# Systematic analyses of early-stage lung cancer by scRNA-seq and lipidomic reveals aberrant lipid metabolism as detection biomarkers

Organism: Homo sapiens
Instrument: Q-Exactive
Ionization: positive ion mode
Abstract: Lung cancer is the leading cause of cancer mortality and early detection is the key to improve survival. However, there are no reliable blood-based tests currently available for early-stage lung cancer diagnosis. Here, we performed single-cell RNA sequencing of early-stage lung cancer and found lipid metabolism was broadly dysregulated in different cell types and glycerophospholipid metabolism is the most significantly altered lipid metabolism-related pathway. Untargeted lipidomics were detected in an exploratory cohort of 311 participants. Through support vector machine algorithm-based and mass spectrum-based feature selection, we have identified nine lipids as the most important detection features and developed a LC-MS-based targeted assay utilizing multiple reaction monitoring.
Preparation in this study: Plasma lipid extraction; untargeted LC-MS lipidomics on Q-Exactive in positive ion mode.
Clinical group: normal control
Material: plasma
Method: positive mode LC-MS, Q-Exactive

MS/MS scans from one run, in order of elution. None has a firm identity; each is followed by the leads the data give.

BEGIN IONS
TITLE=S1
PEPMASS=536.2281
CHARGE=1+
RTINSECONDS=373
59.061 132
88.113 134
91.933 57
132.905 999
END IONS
Fragments with one fitting formula: 88.113 C5H14N+, 59.061 C2H7N2+.

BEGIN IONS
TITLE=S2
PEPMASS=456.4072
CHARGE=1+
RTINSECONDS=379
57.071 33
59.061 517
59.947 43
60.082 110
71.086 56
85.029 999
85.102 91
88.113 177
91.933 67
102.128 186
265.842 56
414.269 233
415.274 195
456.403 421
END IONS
Ion formula probably C27H54NO4+. Estimated probability 0.73.
Peaks:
  m/z 456.403 C27H54NO4+ (precursor)
  m/z 102.128 C6H16N+
  m/z 88.113 C5H14N+
  m/z 85.102 C6H13+
  m/z 85.029 C4H5O2+
  m/z 71.086 C5H11+
  m/z 60.082 C3H10N+

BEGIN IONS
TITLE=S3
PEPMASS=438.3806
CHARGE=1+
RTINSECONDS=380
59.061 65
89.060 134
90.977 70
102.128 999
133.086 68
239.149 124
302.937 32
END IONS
Ion formula probably C23H52NO6+. Class: Organooxygen compounds. Estimated probability 0.76.
Peaks:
  m/z 239.149 C10H23O6+
